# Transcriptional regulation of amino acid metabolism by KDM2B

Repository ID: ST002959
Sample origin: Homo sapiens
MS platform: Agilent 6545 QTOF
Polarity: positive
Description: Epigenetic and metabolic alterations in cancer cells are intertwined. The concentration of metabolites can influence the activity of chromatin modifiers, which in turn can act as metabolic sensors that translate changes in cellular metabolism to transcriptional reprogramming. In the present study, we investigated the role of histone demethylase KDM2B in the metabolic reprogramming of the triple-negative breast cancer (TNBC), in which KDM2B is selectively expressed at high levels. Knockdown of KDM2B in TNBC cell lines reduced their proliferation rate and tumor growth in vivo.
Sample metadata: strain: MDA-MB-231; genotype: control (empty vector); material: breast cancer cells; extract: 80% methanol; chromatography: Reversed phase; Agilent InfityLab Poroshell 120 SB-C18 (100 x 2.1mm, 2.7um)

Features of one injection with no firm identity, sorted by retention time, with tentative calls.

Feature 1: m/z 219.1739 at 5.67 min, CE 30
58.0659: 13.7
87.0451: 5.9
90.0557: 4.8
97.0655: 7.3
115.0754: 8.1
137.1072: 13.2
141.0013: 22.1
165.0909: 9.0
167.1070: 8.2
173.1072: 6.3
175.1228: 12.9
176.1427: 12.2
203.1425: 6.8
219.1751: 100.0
Tentative composition C15H23O+. The call may need more than this one scan.

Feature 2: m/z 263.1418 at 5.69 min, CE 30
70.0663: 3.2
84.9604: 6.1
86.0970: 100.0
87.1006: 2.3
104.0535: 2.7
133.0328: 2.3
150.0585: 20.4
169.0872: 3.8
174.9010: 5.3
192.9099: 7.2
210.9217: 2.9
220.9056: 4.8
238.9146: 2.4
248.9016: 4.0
Likely Leu-met, CSCCC(NC(=O)C(N)CC(C)C)C(=O)O or a close isomer (C11H22N2O3S, [M+H]+). Likely class: Carboxylic acids and derivatives. A better scan would help confirm this.
Possible structures for C11H22N2O3S [M+H]+ (probability): Leu-met, CSCCC(NC(=O)C(N)CC(C)C)C(=O)O, p=23%; H-Ile-Met-OH, CCC(C)C(N)C(=O)NC(CCSC)C(=O)O, p=6%; something else, p=71%
Fragment ions: 150.0585 C5H12NO2S+; 86.0970 C5H12N+

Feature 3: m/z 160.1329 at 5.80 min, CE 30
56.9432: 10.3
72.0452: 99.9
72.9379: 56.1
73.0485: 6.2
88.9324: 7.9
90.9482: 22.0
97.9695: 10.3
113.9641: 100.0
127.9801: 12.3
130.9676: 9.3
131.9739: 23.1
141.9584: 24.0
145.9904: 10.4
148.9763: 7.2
Ion formula C8H18NO2+; adduct and structure open. Much of the strong signal is not assigned to this ion.

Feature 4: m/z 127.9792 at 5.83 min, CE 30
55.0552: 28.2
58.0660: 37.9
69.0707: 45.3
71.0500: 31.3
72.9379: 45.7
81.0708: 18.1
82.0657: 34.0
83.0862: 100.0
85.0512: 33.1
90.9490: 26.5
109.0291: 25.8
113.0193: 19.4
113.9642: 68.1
Unknown.

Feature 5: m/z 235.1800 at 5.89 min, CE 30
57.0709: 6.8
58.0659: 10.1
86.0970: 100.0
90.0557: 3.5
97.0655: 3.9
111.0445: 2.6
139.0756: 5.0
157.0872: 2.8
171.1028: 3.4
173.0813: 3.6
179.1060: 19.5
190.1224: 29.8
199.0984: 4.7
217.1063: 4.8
Ion C14H23N2O+, likely [M+H]+ of C14H22N2O; structure open. A better scan would help confirm this.
Fragment ions: 86.0970 C5H12N+; 58.0659 C3H8N+; 57.0709 C4H9+

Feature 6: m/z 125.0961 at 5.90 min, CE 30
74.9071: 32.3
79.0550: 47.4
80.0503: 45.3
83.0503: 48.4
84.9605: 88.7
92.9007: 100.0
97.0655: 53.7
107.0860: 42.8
Tentative composition C8H13O+.

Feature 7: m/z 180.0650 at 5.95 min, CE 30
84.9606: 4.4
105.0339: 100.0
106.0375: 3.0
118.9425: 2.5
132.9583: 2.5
Ion formula C9H10NO3+; adduct and structure open. A better scan would help confirm this.
Fragment ions: 105.0339 C7H5O+ (C2H5NO2 lost)

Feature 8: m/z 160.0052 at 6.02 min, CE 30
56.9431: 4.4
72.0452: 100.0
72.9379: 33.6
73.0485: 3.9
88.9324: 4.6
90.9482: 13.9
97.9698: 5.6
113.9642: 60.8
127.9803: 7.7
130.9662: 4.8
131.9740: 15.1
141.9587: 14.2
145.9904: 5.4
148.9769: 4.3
Likely inorganic or metal-containing ion.

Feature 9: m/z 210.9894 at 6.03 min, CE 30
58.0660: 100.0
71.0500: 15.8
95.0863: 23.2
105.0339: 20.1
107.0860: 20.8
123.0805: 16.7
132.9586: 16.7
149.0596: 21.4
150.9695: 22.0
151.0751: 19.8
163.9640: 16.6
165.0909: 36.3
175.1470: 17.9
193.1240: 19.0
Mass differences fit C2H4O2 to 150.9695.

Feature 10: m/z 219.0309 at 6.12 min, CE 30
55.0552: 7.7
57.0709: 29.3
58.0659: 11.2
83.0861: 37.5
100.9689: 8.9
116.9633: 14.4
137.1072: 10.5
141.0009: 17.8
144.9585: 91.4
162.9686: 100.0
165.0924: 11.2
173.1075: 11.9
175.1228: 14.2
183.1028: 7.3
Likely iron adduct ion: FeC7H15O4+.

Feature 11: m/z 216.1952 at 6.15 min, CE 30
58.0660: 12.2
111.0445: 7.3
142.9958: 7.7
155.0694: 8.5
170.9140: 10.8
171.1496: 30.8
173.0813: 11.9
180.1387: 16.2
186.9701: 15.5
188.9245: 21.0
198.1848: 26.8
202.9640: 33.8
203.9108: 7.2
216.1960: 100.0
Ion formula C12H26NO2+; adduct and structure open.

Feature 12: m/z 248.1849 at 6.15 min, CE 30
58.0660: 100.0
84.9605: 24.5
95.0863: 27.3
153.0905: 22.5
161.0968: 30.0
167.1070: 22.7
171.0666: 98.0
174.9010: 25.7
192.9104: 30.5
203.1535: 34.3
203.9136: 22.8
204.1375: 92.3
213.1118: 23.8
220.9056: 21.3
Tentative composition C12H26NO4+.

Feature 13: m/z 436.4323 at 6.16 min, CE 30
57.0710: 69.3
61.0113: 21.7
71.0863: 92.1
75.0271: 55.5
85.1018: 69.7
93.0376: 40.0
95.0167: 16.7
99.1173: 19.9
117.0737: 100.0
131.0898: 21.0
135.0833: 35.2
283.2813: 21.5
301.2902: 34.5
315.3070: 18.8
Low-mass fragments fit 99.1173 C7H15+, 85.1018 C6H13+, 71.0863 C5H11+.

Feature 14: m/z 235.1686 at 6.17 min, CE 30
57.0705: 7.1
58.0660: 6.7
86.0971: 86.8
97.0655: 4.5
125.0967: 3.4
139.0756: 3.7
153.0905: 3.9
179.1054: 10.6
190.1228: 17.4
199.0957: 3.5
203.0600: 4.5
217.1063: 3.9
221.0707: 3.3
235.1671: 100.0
Low-mass fragments fit 97.0655 C6H9O+, 86.0971 C5H12N+, 57.0705 C4H9+. Commonly read as 86.0971 (leucine or isoleucine immonium), though other structures fit.

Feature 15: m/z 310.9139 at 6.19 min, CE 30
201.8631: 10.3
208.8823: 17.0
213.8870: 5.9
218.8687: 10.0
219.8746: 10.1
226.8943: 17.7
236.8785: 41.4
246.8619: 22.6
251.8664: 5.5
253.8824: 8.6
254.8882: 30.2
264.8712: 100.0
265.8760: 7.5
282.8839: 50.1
Likely inorganic or metal-containing ion.

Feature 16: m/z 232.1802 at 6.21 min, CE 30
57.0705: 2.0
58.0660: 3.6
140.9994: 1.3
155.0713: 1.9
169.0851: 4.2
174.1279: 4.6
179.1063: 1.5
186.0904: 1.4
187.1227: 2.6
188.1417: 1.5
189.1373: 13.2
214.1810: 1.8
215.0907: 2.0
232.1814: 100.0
Tentative composition C14H22N3+. The call may need more than this one scan.

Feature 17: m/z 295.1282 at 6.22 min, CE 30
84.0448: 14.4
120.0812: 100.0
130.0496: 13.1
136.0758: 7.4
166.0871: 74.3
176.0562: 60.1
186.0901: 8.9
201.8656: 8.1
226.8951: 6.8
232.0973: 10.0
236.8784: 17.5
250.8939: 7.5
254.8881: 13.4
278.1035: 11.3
Tentatively Glutamylphenylalanine, NC(CCC(=O)NC(Cc1ccccc1)C(=O)O)C(=O)O (C14H18N2O5, [M+H]+). Likely class: Carboxylic acids and derivatives.
Possible structures for C14H18N2O5 [M+H]+ (probability): Glutamylphenylalanine, NC(CCC(=O)NC(Cc1ccccc1)C(=O)O)C(=O)O, p=58%; something else, p=42%
Fragment ions: 278.1035 C14H16NO5+ (NH3 lost); 232.0973 C13H14NO3+ (CH5NO2 lost); 176.0562 C6H10NO5+; 166.0871 C9H12NO2+; 136.0758 C8H10NO+; 130.0496 C5H8NO3+; 120.0812 C8H10N+; 84.0448 C4H6NO+

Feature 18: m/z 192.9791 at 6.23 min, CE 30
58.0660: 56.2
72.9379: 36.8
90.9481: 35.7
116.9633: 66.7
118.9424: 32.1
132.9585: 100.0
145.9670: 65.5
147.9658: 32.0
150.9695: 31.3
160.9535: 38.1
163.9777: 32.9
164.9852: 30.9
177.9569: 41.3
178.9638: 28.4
Likely inorganic or metal-containing ion.

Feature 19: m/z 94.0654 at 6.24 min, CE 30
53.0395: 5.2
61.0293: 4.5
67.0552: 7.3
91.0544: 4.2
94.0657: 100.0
Tentative composition C6H8N+.
Fragment ions: 94.0657 C6H8N+ (precursor); 67.0552 C5H7+ (HCN lost); 53.0395 C4H5+ (C2H3N lost)

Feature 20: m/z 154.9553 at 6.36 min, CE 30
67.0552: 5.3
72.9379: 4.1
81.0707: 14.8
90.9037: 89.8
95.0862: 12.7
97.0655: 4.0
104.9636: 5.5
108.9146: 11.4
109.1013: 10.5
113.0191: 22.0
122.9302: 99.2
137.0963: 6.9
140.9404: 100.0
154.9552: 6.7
Mass differences fit CH4O to 122.9302, C2H6O to 108.9146.

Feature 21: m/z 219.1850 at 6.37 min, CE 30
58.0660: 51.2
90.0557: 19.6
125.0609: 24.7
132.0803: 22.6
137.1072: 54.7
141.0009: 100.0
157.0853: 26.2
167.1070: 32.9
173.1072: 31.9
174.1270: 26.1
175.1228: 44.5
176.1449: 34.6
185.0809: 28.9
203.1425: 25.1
No annotation.

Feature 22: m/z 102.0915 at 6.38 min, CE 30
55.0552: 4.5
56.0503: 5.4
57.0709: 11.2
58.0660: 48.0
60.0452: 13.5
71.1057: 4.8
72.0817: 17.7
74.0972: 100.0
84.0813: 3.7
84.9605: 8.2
Tentative composition C5H12NO+.
Fragment ions: 74.0972 C4H12N+ (CO lost); 72.0817 C4H10N+ (CH2O lost); 60.0452 C2H6NO+ (C3H6 lost); 58.0660 C3H8N+ (C2H4O lost); 57.0709 C4H9+ (CH3NO lost); 56.0503 C3H6N+ (C2H6O lost); 55.0552 C4H7+ (CH5NO lost)

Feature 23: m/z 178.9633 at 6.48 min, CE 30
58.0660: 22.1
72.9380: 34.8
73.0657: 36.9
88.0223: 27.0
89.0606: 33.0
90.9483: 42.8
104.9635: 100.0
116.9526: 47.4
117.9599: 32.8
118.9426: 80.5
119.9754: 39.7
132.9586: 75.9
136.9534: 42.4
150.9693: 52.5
Likely inorganic or metal-containing ion.

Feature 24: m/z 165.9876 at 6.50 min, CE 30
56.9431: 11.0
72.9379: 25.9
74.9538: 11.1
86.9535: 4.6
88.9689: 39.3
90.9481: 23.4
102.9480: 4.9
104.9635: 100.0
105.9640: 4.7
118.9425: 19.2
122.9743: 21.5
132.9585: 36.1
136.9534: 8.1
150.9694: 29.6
Likely inorganic or metal-containing ion.

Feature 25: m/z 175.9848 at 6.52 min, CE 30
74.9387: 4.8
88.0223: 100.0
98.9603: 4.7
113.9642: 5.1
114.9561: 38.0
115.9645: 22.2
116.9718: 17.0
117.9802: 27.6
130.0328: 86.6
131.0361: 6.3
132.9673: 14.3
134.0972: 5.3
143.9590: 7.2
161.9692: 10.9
Mass differences fit C2H4O2 to 115.9645.

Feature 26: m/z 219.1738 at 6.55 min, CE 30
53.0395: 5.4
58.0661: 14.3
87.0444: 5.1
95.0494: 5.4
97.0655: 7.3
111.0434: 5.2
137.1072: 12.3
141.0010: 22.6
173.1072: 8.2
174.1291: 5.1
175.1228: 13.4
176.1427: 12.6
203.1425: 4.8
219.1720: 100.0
Low-mass fragments fit 97.0655 C6H9O+, 95.0494 C6H7O+.

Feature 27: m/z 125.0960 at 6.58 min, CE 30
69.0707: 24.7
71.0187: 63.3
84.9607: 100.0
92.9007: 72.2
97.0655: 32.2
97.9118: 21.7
Tentative composition C8H13O+. Possibly formed in the source.

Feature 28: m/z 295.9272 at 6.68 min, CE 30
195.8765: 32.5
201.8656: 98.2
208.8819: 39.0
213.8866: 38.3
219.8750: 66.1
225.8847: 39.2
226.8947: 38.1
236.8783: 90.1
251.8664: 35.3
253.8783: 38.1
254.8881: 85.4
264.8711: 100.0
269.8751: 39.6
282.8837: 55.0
Likely inorganic or metal-containing ion.

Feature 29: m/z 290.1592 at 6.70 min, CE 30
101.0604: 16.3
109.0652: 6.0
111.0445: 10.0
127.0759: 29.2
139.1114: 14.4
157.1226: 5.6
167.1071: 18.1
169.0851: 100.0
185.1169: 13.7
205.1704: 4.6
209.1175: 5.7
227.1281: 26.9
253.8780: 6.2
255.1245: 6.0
Ion C13H24NO6+, likely [M+NH4]+ of C13H20O6; structure open.
Possible structures for C13H20O6 [M+NH4]+ (probability): 6,8-dioxotridecanedioic acid, O=C(O)CCCCC(=O)CC(=O)CCCCC(=O)O, p=5%; CCC1CC(=O)OC(C)CC(=O)OC(C)CC(=O)O1, p=3%; CC(C)(CC(=O)CC(=O)CC(C)(C)C(=O)O)C(=O)O (in silico), p=3%; something else, p=89%
Fragment ions: 255.1245 C13H19O5+ (H2O + NH3 lost); 227.1281 C12H19O4+ (CH5NO2 lost); 209.1175 C12H17O3+ (CH7NO3 lost); 167.1071 C10H15O2+; 157.1226 C9H17O2+; 139.1114 C9H15O+; 127.0759 C7H11O2+; 111.0445 C6H7O2+; 109.0652 C7H9O+; 101.0604 C5H9O2+
